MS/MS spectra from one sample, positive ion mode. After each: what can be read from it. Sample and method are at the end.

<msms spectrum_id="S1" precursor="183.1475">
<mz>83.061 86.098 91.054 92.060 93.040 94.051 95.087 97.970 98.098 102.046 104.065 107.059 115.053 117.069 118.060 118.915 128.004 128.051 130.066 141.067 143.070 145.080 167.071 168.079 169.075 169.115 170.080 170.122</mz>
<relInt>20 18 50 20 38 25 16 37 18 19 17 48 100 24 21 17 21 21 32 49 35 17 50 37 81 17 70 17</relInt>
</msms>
Low-mass fragments fit 86.098 C5H12N+. Commonly read as 86.098 (leucine or isoleucine immonium), though other structures fit. No confident formula. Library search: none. Eluted at 4.6 min.

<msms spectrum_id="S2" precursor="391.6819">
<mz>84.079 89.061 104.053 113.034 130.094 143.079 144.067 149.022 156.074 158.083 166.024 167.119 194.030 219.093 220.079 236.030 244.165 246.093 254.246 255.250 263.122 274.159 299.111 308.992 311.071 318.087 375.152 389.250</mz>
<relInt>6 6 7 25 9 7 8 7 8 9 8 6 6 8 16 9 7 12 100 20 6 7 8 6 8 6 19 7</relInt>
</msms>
Low-mass fragments fit 89.061 C4H9O2+, 84.079 C5H10N+. No confident formula. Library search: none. Eluted at 5.0 min.

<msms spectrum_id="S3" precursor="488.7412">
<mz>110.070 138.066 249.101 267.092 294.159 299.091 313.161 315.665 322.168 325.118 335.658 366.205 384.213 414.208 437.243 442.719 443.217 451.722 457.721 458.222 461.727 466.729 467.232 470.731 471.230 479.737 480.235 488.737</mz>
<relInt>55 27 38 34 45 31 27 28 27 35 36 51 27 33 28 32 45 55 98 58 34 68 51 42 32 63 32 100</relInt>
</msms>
Mass differences fit H2O to 470.731, HCN to 461.727. No confident formula. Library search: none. Eluted at 5.1 min.

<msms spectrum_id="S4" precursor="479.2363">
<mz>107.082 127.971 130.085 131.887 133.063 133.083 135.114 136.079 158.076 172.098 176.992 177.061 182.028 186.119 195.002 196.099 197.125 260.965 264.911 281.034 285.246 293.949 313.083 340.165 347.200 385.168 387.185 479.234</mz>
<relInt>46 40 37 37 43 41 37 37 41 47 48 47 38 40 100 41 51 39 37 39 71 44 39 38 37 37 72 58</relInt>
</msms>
Ion formula probably C20H41NaO9P+. This ion alone may not settle the call. Eluted at 6.2 min.

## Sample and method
Source given for the study: environmental samples
Acquired on: maXis
Preparation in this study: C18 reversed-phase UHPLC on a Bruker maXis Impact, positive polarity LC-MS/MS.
Material: bacterial isolate
Setting: cave
Title: Cave Bacteria Metabolic Profiling
Accession: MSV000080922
